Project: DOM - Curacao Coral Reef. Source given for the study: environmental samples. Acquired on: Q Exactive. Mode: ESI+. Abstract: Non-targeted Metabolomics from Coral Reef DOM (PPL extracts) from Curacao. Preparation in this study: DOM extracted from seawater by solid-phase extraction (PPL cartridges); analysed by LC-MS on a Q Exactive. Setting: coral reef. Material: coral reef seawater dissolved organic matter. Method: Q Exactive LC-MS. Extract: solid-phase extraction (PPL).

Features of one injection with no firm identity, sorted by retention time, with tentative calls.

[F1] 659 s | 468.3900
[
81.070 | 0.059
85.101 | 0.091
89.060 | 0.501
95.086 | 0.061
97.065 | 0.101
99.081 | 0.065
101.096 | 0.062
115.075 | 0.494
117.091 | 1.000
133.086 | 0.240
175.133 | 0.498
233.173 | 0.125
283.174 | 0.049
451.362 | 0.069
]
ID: Likely formula C24H50O7 ([M+NH4]+, ion C24H54NO7+). (p = 0.72).
Peak assignments: 81.070 = C6H9+ | 85.101 = C6H13+ | 95.086 = C7H11+ | 97.065 = C6H9O+ | 99.081 = C6H11O+ | 101.096 = C6H13O+ | 115.075 = C6H11O2+ | 117.091 = C6H13O2+ | 175.133 = C9H19O3+ | 283.174 = C12H27O7+ | 451.362 = C24H51O7+ (NH3 lost)

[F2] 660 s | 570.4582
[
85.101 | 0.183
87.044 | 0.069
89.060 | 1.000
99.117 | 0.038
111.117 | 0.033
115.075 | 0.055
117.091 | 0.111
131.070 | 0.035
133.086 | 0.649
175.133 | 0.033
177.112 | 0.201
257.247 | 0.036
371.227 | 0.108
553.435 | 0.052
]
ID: Likely formula C29H60O9 ([M+NH4]+, ion C29H64NO9+). Class: Organooxygen compounds. (p = 0.97).
Peak assignments: 85.101 = C6H13+ | 87.044 = C4H7O2+ | 89.060 = C4H9O2+ | 115.075 = C6H11O2+ | 117.091 = C6H13O2+ | 133.086 = C6H13O3+ | 177.112 = C8H17O4+ | 371.227 = C16H35O9+
Ranked candidates for C29H60O9 [M+NH4]+: CCCCCCCCCCCCCOCCOCCOCCOCCOCCOCCOCCOCCO 0.24 | CCCCCCCCCCCCOCCOCCOCCOCCOCCOCCOCCOCCOC 0.04 | CC(C)CCCCCCCCCCOCCOCCOCCOCCOCCOCCOCCOCCO 0.03 | something else 0.69

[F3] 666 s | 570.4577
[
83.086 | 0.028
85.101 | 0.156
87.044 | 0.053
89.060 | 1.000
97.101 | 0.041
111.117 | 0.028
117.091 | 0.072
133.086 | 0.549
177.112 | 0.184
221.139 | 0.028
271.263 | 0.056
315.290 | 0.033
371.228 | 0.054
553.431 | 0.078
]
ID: Likely formula C29H60O9 ([M+NH4]+, ion C29H64NO9+). Class: Organooxygen compounds. (p = 0.97).
Peak assignments: 85.101 = C6H13+ | 87.044 = C4H7O2+ | 89.060 = C4H9O2+ | 97.101 = C7H13+ | 117.091 = C6H13O2+ | 133.086 = C6H13O3+ | 177.112 = C8H17O4+ | 271.263 = C17H35O2+ | 371.228 = C16H35O9+ | 553.431 = C29H61O9+ (NH3 lost)
Ranked candidates for C29H60O9 [M+NH4]+: CCCCCCCCCCCCCOCCOCCOCCOCCOCCOCCOCCOCCO 0.24 | CCCCCCCCCCCCOCCOCCOCCOCCOCCOCCOCCOCCOC 0.04 | CC(C)CCCCCCCCCCOCCOCCOCCOCCOCCOCCOCCOCCO 0.03 | something else 0.69

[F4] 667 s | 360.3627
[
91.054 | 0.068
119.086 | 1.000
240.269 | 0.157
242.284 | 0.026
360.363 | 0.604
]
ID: Tentatively (4-ethylphenyl)methyl-dimethyl-tetradecylazanium, CCCCCCCCCCCCCC[N+](C)(C)Cc1ccc(CC)cc1 or a related isomer (C25H46N, [M]+). Class: Benzene and substituted derivatives. (p = 0.62).
Peak assignments: 91.054 = C7H7+ | 119.086 = C9H11+ | 240.269 = C16H34N+ | 360.363 = precursor
Ranked candidates for C25H46N [M]+: (4-ethylphenyl)methyl-dimethyl-tetradecylazanium, CCCCCCCCCCCCCC[N+](C)(C)Cc1ccc(CC)cc1 0.62 | something else 0.38

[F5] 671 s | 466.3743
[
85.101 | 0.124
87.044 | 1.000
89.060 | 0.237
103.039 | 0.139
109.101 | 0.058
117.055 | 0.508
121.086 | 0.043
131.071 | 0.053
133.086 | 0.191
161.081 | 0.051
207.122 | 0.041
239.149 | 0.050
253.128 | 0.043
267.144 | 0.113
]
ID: Tentatively CCCCCCCCCCCCCOCCOCCOCCOCCOCC(=O)OC or a related isomer (C24H48O7, [M+NH4]+). (p = 0.51).
Peak assignments: 85.101 = C6H13+ | 87.044 = C4H7O2+ | 103.039 = C4H7O3+ | 109.101 = C8H13+ | 117.055 = C5H9O3+ | 121.086 = C5H13O3+ | 131.071 = C6H11O3+ | 161.081 = C7H13O4+ | 207.122 = C9H19O5+ | 239.149 = C10H23O6+ | 253.128 = C10H21O7+ | 267.144 = C11H23O7+
Ranked candidates for C24H48O7 [M+NH4]+: CCCCCCCCCCCCCOCCOCCOCCOCCOCC(=O)OC 0.29 | something else 0.71

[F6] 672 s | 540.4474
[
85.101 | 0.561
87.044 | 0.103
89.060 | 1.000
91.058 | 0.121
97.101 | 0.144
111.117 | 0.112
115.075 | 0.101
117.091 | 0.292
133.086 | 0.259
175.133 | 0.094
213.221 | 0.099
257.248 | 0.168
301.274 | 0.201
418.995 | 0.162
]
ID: Tentatively CCCCCCCCCCCCCCOCCOCCOCCOCCOCCOCCOCCO or a related isomer (C28H58O8, [M+NH4]+). Class: Organooxygen compounds. (p = 0.52).
Peak assignments: 85.101 = C6H13+ | 87.044 = C4H7O2+ | 97.101 = C7H13+ | 111.117 = C8H15+ | 115.075 = C6H11O2+ | 117.091 = C6H13O2+ | 175.133 = C9H19O3+ | 213.221 = C14H29O+ | 257.248 = C16H33O2+
Ranked candidates for C28H58O8 [M+NH4]+: CCCCCCCCCCCCCCOCCOCCOCCOCCOCCOCCOCCO 0.16 | CCCCCCCCCCCCOCC(C)OCC(C)OCCOCCOCCOCCOCCO 0.06 | something else 0.78

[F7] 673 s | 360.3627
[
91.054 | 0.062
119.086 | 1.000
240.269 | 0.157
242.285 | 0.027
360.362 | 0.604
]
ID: Tentatively (4-ethylphenyl)methyl-dimethyl-tetradecylazanium, CCCCCCCCCCCCCC[N+](C)(C)Cc1ccc(CC)cc1 or a related isomer (C25H46N, [M]+). Class: Benzene and substituted derivatives. (p = 0.62).
Peak assignments: 91.054 = C7H7+ | 119.086 = C9H11+ | 240.269 = C16H34N+ | 360.362 = precursor
Ranked candidates for C25H46N [M]+: (4-ethylphenyl)methyl-dimethyl-tetradecylazanium, CCCCCCCCCCCCCC[N+](C)(C)Cc1ccc(CC)cc1 0.62 | something else 0.38

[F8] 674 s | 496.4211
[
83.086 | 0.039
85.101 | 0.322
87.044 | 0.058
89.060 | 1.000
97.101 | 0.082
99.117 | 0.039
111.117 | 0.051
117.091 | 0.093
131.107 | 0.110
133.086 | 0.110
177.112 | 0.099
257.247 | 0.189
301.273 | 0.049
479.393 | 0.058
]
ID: Tentatively 3,6,9,12,15,18-Hexaoxadotriacontan-1-ol, CCCCCCCCCCCCCCOCCOCCOCCOCCOCCOCCO or a related isomer (C26H54O7, [M+NH4]+). Class: Organooxygen compounds. (p = 0.53).
Peak assignments: 85.101 = C6H13+ | 87.044 = C4H7O2+ | 97.101 = C7H13+ | 111.117 = C8H15+ | 117.091 = C6H13O2+ | 131.107 = C7H15O2+ | 257.247 = C16H33O2+ | 479.393 = C26H55O7+ (NH3 lost)
Ranked candidates for C26H54O7 [M+NH4]+: 3,6,9,12,15,18-Hexaoxadotriacontan-1-ol, CCCCCCCCCCCCCCOCCOCCOCCOCCOCCOCCO 0.29 | CCCCCCCCCCCCOCCOCCOCCOCCOCC(C)OCC(C)O (in silico) 0.04 | something else 0.67

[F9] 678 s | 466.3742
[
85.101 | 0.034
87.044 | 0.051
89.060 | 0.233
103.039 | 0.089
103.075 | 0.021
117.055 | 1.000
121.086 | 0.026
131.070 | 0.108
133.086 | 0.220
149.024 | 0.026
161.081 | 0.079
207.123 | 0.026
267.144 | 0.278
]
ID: Tentatively CCCCCCCCCCCCCOCCOCCOCCOCCOCC(=O)OC or a related isomer (C24H48O7, [M+NH4]+). (p = 0.62).
Peak assignments: 87.044 = C4H7O2+ | 103.039 = C4H7O3+ | 117.055 = C5H9O3+ | 131.070 = C6H11O3+ | 161.081 = C7H13O4+ | 267.144 = C11H23O7+
Ranked candidates for C24H48O7 [M+NH4]+: CCCCCCCCCCCCCOCCOCCOCCOCCOCC(=O)OC 0.62 | something else 0.38

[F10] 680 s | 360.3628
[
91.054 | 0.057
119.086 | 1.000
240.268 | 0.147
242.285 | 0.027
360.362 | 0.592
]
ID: Tentatively (4-ethylphenyl)methyl-dimethyl-tetradecylazanium, CCCCCCCCCCCCCC[N+](C)(C)Cc1ccc(CC)cc1 or a related isomer (C25H46N, [M]+). (p = 0.62).
Peak assignments: 91.054 = C7H7+ | 119.086 = C9H11+ | 240.268 = C16H34N+ | 360.362 = precursor
Ranked candidates for C25H46N [M]+: (4-ethylphenyl)methyl-dimethyl-tetradecylazanium, CCCCCCCCCCCCCC[N+](C)(C)Cc1ccc(CC)cc1 0.62 | something else 0.38

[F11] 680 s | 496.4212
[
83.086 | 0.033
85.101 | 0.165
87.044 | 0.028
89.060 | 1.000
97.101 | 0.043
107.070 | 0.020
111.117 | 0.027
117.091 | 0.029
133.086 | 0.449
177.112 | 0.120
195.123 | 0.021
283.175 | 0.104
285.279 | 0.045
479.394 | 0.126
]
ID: Tentatively 3,6,9,12,15,18-Hexaoxadotriacontan-1-ol, CCCCCCCCCCCCCCOCCOCCOCCOCCOCCOCCO or a related isomer (C26H54O7, [M+NH4]+). Class: Organooxygen compounds. (p = 0.59).
Peak assignments: 85.101 = C6H13+ | 97.101 = C7H13+ | 283.175 = C12H27O7+ | 479.394 = C26H55O7+ (NH3 lost)
Ranked candidates for C26H54O7 [M+NH4]+: 3,6,9,12,15,18-Hexaoxadotriacontan-1-ol, CCCCCCCCCCCCCCOCCOCCOCCOCCOCCOCCO 0.59 | something else 0.41

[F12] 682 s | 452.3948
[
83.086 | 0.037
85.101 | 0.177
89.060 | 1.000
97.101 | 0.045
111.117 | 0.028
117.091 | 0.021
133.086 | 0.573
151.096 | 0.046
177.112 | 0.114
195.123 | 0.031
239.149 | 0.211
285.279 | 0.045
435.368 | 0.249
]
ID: Likely CCCCCCCCCCCCCCOCCOCCOCCOCCOCCO or a close isomer (C24H50O6, [M+NH4]+). Class: Organooxygen compounds. (p = 0.73).
Peak assignments: 85.101 = C6H13+ | 97.101 = C7H13+ | 151.096 = C6H15O4+ | 239.149 = C10H23O6+ | 435.368 = C24H51O6+ (NH3 lost)
Ranked candidates for C24H50O6 [M+NH4]+: CCCCCCCCCCCCCCOCCOCCOCCOCCOCCO 0.73 | something else 0.27

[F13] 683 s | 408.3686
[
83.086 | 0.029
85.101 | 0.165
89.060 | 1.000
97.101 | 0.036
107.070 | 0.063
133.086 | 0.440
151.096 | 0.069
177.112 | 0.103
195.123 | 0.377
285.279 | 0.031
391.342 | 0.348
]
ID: Tentatively 2-[2-[2-(2-tetradecoxyethoxy)ethoxy]ethoxy]ethanol, CCCCCCCCCCCCCCOCCOCCOCCOCCO or a related isomer (C22H46O5, [M+NH4]+). Class: Organooxygen compounds. (p = 0.69).
Peak assignments: 85.101 = C6H13+ | 107.070 = C4H11O3+ | 151.096 = C6H15O4+ | 195.123 = C8H19O5+ | 391.342 = C22H47O5+ (NH3 lost)
Ranked candidates for C22H46O5 [M+NH4]+: 2-[2-[2-(2-tetradecoxyethoxy)ethoxy]ethoxy]ethanol, CCCCCCCCCCCCCCOCCOCCOCCOCCO 0.69 | something else 0.31

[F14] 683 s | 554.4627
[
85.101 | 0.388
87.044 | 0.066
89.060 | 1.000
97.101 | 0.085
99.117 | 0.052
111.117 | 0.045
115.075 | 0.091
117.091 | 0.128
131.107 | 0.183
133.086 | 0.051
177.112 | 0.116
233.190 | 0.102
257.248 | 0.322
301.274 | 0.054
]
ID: Likely formula C29H60O8 ([M+NH4]+, ion C29H64NO8+). Class: Organooxygen compounds. (p = 0.99).
Peak assignments: 85.101 = C6H13+ | 87.044 = C4H7O2+ | 97.101 = C7H13+ | 99.117 = C7H15+ | 111.117 = C8H15+ | 115.075 = C6H11O2+ | 117.091 = C6H13O2+ | 131.107 = C7H15O2+ | 233.190 = C16H25O+ | 257.248 = C16H33O2+ | 301.274 = C18H37O3+
Ranked candidates for C29H60O8 [M+NH4]+: CCCCCCCCCCCCOCCOCCOCCOCCOCCOCCOCCOC(C)C 0.30 | CCCCCCCCCCCCOCCOCCOCCOCCOCCOCCOCCOCCC (in silico) 0.06 | something else 0.64

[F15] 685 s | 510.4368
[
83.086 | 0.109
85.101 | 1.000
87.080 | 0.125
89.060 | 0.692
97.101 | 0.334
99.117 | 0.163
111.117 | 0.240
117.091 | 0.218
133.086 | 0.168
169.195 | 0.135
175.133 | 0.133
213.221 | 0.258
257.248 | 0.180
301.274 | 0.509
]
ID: Tentatively CCCCCCCCCCCCCCCOCCOCCOCCOCCOCCOCCO or a related isomer (C27H56O7, [M+NH4]+). Class: Organooxygen compounds. (p = 0.52).
Peak assignments: 83.086 = C6H11+ | 85.101 = C6H13+ | 87.080 = C5H11O+ | 97.101 = C7H13+ | 99.117 = C7H15+ | 111.117 = C8H15+ | 117.091 = C6H13O2+ | 169.195 = C12H25+ | 175.133 = C9H19O3+ | 213.221 = C14H29O+ | 257.248 = C16H33O2+
